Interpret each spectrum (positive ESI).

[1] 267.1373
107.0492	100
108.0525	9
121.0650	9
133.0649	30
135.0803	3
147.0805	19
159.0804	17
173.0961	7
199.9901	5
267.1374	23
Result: Likely formula C18H18O2 ([M+H]+, ion C18H19O2+). Observed at 3.2 min.
Chance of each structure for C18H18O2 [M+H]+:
- 0.08 4b,5,6,10b,11,12-hexahydrochrysene-2,8-diol, Oc1ccc2c(c1)CCC1c3ccc(O)cc3CCC21
- 0.05 Oc1ccc2c(c1)CCC1(C2)Cc2ccc(O)cc2C1
- 0.04 Oc1ccc2c(c1)CC1(CC2)Cc2ccc(O)cc2C1
- 0.83 other
Peaks:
- 107.0492 = C7H7O+
- 121.0650 = C8H9O+
- 133.0649 = C9H9O+
- 147.0805 = C10H11O+
- 159.0804 = C11H11O+
- 173.0961 = C12H13O+ (C6H6O lost)
- 267.1374 = C18H19O2+ (precursor)

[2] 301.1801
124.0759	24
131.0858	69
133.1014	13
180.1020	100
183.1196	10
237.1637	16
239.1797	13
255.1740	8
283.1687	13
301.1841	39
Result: The ion is C19H25O3+. Observed at 3.2 min.
Peaks:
- 131.0858 = C10H11+
- 133.1014 = C10H13+
- 237.1637 = C18H21+ (CH2O2 + H2O lost)
- 239.1797 = C18H23+ (CH2O3 lost)
- 255.1740 = C18H23O+ (CH2O2 lost)
- 283.1687 = C19H23O2+ (H2O lost)

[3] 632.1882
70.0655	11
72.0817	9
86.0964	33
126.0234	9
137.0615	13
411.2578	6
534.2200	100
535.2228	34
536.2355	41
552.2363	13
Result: By mass alone: 86.0964 C5H12N+, 72.0817 C4H10N+, 70.0655 C4H8N+. Observed at 3.3 min.

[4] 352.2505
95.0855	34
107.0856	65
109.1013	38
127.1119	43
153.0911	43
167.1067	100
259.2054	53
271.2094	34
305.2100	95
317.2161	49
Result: Likely formula C20H30O4 ([M+NH4]+, ion C20H34NO4+). This scan alone may not settle the call. Observed at 3.3 min.
Chance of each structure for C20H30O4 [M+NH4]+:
- 0.11 9,13-Epidioxy-8(14)-abieten-18-oic acid, CC(C)C12C=C3CCC4C(C)(C(=O)O)CCCC4(C)C3(CC1)OO2
- 0.89 other
Peaks:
- 95.0855 = C7H11+
- 107.0856 = C8H11+
- 109.1013 = C8H13+
- 127.1119 = C8H15O+
- 153.0911 = C9H13O2+
- 167.1067 = C10H15O2+
- 259.2054 = C18H27O+ (C2H7NO3 lost)
- 305.2100 = C19H29O3+ (CH5NO lost)

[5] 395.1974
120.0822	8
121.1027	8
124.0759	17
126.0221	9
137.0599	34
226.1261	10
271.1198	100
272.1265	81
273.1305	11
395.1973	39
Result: Tentative composition C23H27N2O4+. Observed at 3.3 min.
Peaks:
- 124.0759 = C7H10NO+
- 137.0599 = C8H9O2+
- 271.1198 = C16H17NO3+•
- 272.1265 = C16H18NO3+
- 395.1973 = C23H27N2O4+ (precursor)

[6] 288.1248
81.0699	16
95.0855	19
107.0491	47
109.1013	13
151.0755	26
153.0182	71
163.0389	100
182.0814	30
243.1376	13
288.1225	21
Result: Tentative composition C16H18NO4+. Observed at 3.3 min.
Peaks:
- 81.0699 = C6H9+
- 95.0855 = C7H11+
- 107.0491 = C7H7O+
- 109.1013 = C8H13+
- 151.0755 = C9H11O2+
- 153.0182 = C7H5O4+
- 163.0389 = C9H7O3+
- 182.0814 = C9H12NO3+
- 288.1225 = C16H18NO4+ (precursor)

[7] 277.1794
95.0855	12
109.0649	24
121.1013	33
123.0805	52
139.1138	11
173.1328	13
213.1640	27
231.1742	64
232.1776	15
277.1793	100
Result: Tentatively 13-Keto-8(14)-Podocarpen-18-oic acid, CC1(C(=O)O)CCCC2(C)C3CCC(=O)C=C3CCC12 (C17H24O3, [M+H]+). Observed at 3.3 min.
Chance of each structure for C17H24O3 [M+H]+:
- 0.61 13-Keto-8(14)-Podocarpen-18-oic acid, CC1(C(=O)O)CCCC2(C)C3CCC(=O)C=C3CCC12
- 0.04 CC1(C(=O)O)CCC2C(CCC3=CC(=O)CCC32C)C1
- 0.03 CC(C)=C1CC(C)(C(=O)O)C23CCCC12CC(=O)CC3
- 0.32 other
Peaks:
- 95.0855 = C7H11+
- 109.0649 = C7H9O+
- 121.1013 = C9H13+
- 123.0805 = C8H11O+
- 173.1328 = C13H17+
- 213.1640 = C16H21+ (CH2O2 + H2O lost)
- 231.1742 = C16H23O+ (CH2O2 lost)
- 277.1793 = C17H25O3+ (precursor)

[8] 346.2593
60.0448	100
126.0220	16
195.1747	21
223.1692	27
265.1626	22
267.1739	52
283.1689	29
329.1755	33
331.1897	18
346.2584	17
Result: The ion is C18H36NO5+. This scan alone may not settle the call. Much of the strong signal is not assigned to this ion. Observed at 3.3 min.

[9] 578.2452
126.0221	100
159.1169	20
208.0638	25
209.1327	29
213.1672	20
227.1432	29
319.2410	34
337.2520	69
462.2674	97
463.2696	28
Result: Tentatively 3-Sulfocholyltaurine, CC(CCC(=O)NCCS(=O)(=O)O)C1CCC2C3C(O)CC4CC(OS(=O)(=O)O)CCC4(C)C3CC(O)C12C or a related isomer (C26H45NO10S2, [M+H-H2O]+). Observed at 3.3 min.
Chance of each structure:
- 0.20 3-Sulfocholyltaurine, CC(CCC(=O)NCCS(=O)(=O)O)C1CCC2C3C(O)CC4CC(OS(=O)(=O)O)CCC4(C)C3CC(O)C12C as [M+H-H2O]+
- 0.07 CC(CCC(=O)NCCS(=O)(=O)O)C1CCC2C3C(OS(=O)(=O)O)CC4CC(O)CCC4(C)C3CC(O)C12C as [M+H-H2O]+
- 0.06 CC(CCC(=O)NCCS(=O)(=O)O)C1CCC2C3C(O)C=C4CC(OS(=O)(=O)O)CCC4(C)C3CCC12C as [M+H]+
- 0.67 other
Peaks:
- 126.0221 = C2H8NO3S+
- 159.1169 = C12H15+
- 208.0638 = C7H14NO4S+
- 209.1327 = C16H17+
- 213.1672 = C13H25S+
- 227.1432 = C16H19O+
- 319.2410 = C24H31+
- 337.2520 = C24H33O+
- 462.2674 = C22H40NO9+

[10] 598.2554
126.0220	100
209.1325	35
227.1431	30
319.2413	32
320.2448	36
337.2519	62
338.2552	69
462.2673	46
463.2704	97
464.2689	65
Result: No confident match or formula. Observed at 3.3 min.

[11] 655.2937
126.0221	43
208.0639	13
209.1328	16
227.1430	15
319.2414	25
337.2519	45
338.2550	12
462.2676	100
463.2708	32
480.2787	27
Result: Likely formula C28H47NO11S2 ([M+NH4]+, ion C28H51N2O11S2+). Observed at 3.3 min.
Peaks:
- 126.0221 = C2H8NO3S+
- 208.0639 = C7H14NO4S+
- 227.1430 = C16H19O+

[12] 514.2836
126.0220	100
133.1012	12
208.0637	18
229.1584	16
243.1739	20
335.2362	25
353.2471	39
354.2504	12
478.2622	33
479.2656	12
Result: Likely CC(CCC(=O)NCCS(=O)(=O)O)C1CCC2C3C(O)CC4CC(=O)CCC4(C)C3CC(O)C12C or a close isomer (C26H43NO7S, [M+H]+). Observed at 3.3 min.
Peaks:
- 126.0220 = C2H8NO3S+
- 133.1012 = C10H13+
- 208.0637 = C7H14NO4S+
- 229.1584 = C16H21O+
- 243.1739 = C17H23O+
- 335.2362 = C24H31O+
- 353.2471 = C24H33O2+
- 478.2622 = C26H40NO5S+ (2 H2O lost)

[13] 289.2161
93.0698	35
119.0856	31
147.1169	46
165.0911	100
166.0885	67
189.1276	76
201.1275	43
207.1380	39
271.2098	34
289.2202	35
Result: The ion is C19H29O2+. This scan alone may not settle the call. Observed at 3.3 min.
Peaks:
- 93.0698 = C7H9+
- 119.0856 = C9H11+
- 147.1169 = C11H15+
- 165.0911 = C10H13O2+
- 189.1276 = C13H17O+
- 201.1275 = C14H17O+ (C5H12O lost)
- 207.1380 = C13H19O2+ (C6H10 lost)

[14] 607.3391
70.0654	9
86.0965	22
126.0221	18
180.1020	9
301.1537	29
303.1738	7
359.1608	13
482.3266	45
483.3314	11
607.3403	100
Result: By mass alone: 86.0965 C5H12N+, 70.0654 C4H8N+. Candidate ion formulas, none certain: C35H47N2O7+ (score 0.16, explains 94%); C32H51N2O7S+ (score 0.08, explains 97%). Observed at 3.4 min.

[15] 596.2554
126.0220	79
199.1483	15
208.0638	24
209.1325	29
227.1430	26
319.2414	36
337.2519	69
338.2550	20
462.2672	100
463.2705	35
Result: Tentatively 3-Sulfocholyltaurine, CC(CCC(=O)NCCS(=O)(=O)O)C1CCC2C3C(O)CC4CC(OS(=O)(=O)O)CCC4(C)C3CC(O)C12C or a related isomer (C26H45NO10S2, [M+H]+). Observed at 3.4 min.
Chance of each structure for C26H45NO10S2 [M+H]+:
- 0.40 3-Sulfocholyltaurine, CC(CCC(=O)NCCS(=O)(=O)O)C1CCC2C3C(O)CC4CC(OS(=O)(=O)O)CCC4(C)C3CC(O)C12C
- 0.13 CC(CCC(=O)NCCS(=O)(=O)O)C1CCC2C3C(OS(=O)(=O)O)CC4CC(O)CCC4(C)C3CC(O)C12C
- 0.06 CC(CCC(=O)NCCS(=O)(=O)O)C1CCC2C3C(OS(=O)(=O)O)C(O)C4CC(O)CCC4(C)C3CCC12C
- 0.41 other
Peaks:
- 126.0220 = C2H8NO3S+
- 199.1483 = C15H19+
- 208.0638 = C7H14NO4S+
- 209.1325 = C16H17+
- 227.1430 = C16H19O+
- 319.2414 = C24H31+
- 337.2519 = C24H33O+
- 462.2672 = C22H40NO9+

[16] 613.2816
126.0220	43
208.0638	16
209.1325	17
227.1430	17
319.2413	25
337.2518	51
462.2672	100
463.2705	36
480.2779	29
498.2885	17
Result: Tentatively 3-Sulfocholyltaurine, CC(CCC(=O)NCCS(=O)(=O)O)C1CCC2C3C(O)CC4CC(OS(=O)(=O)O)CCC4(C)C3CC(O)C12C or a related isomer (C26H45NO10S2, [M+NH4]+). Observed at 3.4 min.
Chance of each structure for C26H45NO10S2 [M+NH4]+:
- 0.28 3-Sulfocholyltaurine, CC(CCC(=O)NCCS(=O)(=O)O)C1CCC2C3C(O)CC4CC(OS(=O)(=O)O)CCC4(C)C3CC(O)C12C
- 0.14 CC(CCC(=O)NCCS(=O)(=O)O)C1CCC2C3C(OS(=O)(=O)O)CC4CC(O)CCC4(C)C3CC(O)C12C
- 0.03 CC(CCC(=O)NCCS(=O)(=O)O)C1CCC2C3C(O)CC4CC(O)CCC4(C)C3CC(OS(=O)(=O)O)C12C (in silico)
- 0.55 other
Peaks:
- 126.0220 = C2H8NO3S+
- 208.0638 = C7H14NO4S+
- 227.1430 = C16H19O+
- 462.2672 = C22H40NO9+
- 498.2885 = C23H48NO6S2+

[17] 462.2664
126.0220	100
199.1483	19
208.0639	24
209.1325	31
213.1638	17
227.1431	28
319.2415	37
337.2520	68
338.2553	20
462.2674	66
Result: Tentative composition C26H40NO4S+. Observed at 3.4 min.
Peaks:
- 126.0220 = C2H8NO3S+
- 199.1483 = C15H19+
- 208.0639 = C7H14NO4S+
- 209.1325 = C16H17+
- 213.1638 = C16H21+
- 227.1431 = C16H19O+
- 319.2415 = C24H31+
- 337.2520 = C24H33O+
- 462.2674 = C26H40NO4S+ (precursor)

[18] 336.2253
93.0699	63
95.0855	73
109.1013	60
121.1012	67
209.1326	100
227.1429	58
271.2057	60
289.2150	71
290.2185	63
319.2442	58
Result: The ion is C20H31O4+. What was isolated is the M+1 isotope of that ion. Observed at 3.4 min.

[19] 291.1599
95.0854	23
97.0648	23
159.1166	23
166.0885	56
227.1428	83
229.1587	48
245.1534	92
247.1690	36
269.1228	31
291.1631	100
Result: Losses from the precursor: CO2 to 247.1690, CH2O2 to 245.1534, CH2O2 + H2O to 227.1428, C5H8O4 to 159.1166. By mass alone: 159.1166 C12H15+, 95.0854 C7H11+. Observed at 3.4 min.

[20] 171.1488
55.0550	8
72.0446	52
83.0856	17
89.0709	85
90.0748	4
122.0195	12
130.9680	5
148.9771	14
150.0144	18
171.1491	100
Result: Tentatively 3-Cyclohexyl-1,1-dimethylurea, CN(C)C(=O)NC1CCCCC1 (C9H18N2O, [M+H]+). Observed at 3.4 min.
Chance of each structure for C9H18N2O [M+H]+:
- 0.62 3-Cyclohexyl-1,1-dimethylurea, CN(C)C(=O)NC1CCCCC1
- 0.38 other
Peaks:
- 55.0550 = C4H7+
- 72.0446 = C3H6NO+ (C6H13N lost)
- 83.0856 = C6H11+ (C3H8N2O lost)
- 89.0709 = C3H9N2O+ (C6H10 lost)
- 171.1491 = C9H19N2O+ (precursor)

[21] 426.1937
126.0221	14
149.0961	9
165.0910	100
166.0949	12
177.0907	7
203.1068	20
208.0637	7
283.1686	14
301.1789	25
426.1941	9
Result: Likely formula C21H31NO6S ([M+H]+, ion C21H32NO6S+). Observed at 3.4 min.
Peaks:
- 126.0221 = C2H8NO3S+
- 149.0961 = C10H13O+
- 165.0910 = C10H13O2+
- 177.0907 = C11H13O2+
- 203.1068 = C13H15O2+
- 208.0637 = C7H14NO4S+
- 283.1686 = C19H23O2+
- 301.1789 = C19H25O3+
- 426.1941 = C21H32NO6S+ (precursor)

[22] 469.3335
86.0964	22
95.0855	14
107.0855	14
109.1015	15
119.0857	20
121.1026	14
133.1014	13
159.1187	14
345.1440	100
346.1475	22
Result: By mass alone: 133.1014 C10H13+, 119.0857 C9H11+, 109.1015 C8H13+, 107.0855 C8H11+, 95.0855 C7H11+, 86.0964 C5H12N+. Observed at 3.4 min.

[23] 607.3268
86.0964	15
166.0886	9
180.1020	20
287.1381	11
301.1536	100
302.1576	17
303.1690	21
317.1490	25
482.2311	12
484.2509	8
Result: By mass alone: 86.0964 C5H12N+. Observed at 3.4 min.

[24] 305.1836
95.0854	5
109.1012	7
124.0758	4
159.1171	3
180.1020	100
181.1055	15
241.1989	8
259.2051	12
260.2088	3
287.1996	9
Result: By mass alone: 109.1012 C8H13+. Candidate ion formulas, none certain: C17H25N2O3+ (score 0.15, explains 56%). Observed at 3.4 min.

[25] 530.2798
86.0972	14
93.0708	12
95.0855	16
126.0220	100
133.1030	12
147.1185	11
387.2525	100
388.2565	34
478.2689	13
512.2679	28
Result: Tentative composition C26H44NO8S+. Observed at 3.4 min.
Peaks:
- 86.0972 = C5H12N+
- 93.0708 = C7H9+
- 95.0855 = C7H11+
- 126.0220 = C2H8NO3S+
- 387.2525 = C24H35O4+
- 512.2679 = C26H42NO7S+ (H2O lost)

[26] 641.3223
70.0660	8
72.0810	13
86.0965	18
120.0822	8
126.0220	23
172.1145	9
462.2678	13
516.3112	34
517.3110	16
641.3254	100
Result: By mass alone: 86.0965 C5H12N+, 72.0810 C4H10N+, 70.0660 C4H8N+. Observed at 3.5 min.

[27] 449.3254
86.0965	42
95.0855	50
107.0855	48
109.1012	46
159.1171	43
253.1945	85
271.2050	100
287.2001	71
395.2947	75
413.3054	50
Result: Losses from the precursor: 2 H2O to 413.3054, 3 H2O to 395.2947. By mass alone: 159.1171 C12H15+, 109.1012 C8H13+, 107.0855 C8H11+, 95.0855 C7H11+, 86.0965 C5H12N+. Observed at 3.5 min.

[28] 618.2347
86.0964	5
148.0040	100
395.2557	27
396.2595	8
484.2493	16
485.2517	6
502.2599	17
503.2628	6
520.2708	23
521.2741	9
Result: Tentatively 3-Sulfocholyltaurine, CC(CCC(=O)NCCS(=O)(=O)O)C1CCC2C3C(O)CC4CC(OS(=O)(=O)O)CCC4(C)C3CC(O)C12C or a related isomer (C26H45NO10S2, [M+Na]+). Likely class: Steroids and steroid derivatives. Observed at 3.5 min.
Chance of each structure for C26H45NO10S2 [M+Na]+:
- 0.14 3-Sulfocholyltaurine, CC(CCC(=O)NCCS(=O)(=O)O)C1CCC2C3C(O)CC4CC(OS(=O)(=O)O)CCC4(C)C3CC(O)C12C
- 0.09 CC(CCC(=O)NCCS(=O)(=O)O)C1CCC2C3C(OS(=O)(=O)O)CC4CC(O)CCC4(C)C3CC(O)C12C
- 0.07 CC(CCC(=O)NCCS(=O)(=O)O)C1CCC2C3C(OS(=O)(=O)O)C(O)C4CC(O)CCC4(C)C3CCC12C
- 0.70 other
Peaks:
- 86.0964 = C5H12N+
- 520.2708 = C26H43NNaO6S+ (H2O4S lost)

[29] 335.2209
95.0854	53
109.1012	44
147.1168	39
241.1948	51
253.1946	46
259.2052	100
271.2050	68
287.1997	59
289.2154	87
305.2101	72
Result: Likely formula C20H30O4 ([M+H]+, ion C20H31O4+). Observed at 3.5 min.
Peaks:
- 95.0854 = C7H11+
- 109.1012 = C8H13+
- 147.1168 = C11H15+
- 241.1948 = C18H25+ (C2H6O4 lost)
- 253.1946 = C19H25+ (CH6O4 lost)
- 259.2052 = C18H27O+ (C2H4O3 lost)
- 271.2050 = C19H27O+ (CH2O2 + H2O lost)
- 287.1997 = C19H27O2+ (CH4O2 lost)
- 289.2154 = C19H29O2+ (CH2O2 lost)
- 305.2101 = C19H29O3+ (CH2O lost)

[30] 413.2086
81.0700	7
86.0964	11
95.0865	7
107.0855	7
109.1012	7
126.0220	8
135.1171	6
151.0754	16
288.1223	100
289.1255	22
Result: By mass alone: 135.1171 C10H15+, 109.1012 C8H13+, 107.0855 C8H11+, 95.0865 C7H11+, 86.0964 C5H12N+, 81.0700 C6H9+. Observed at 3.5 min.

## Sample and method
Source: Mus musculus
Instrument: Q-Exactive
Preparation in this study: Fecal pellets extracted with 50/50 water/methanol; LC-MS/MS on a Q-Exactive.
Extract: 50/50 water/methanol
Cage: 5
Setting: In chamber
Dose: 6 weeks
Medium: high-fat diet
Treatment: intermittent hypoxia (IHH)
Time: collection 12
Material: feces
Latitude and longitude as deposited: 32.84 N, 117.26 W
Genotype: LDLR knockout
Data set: Mouse Fecal Metabolites
Repository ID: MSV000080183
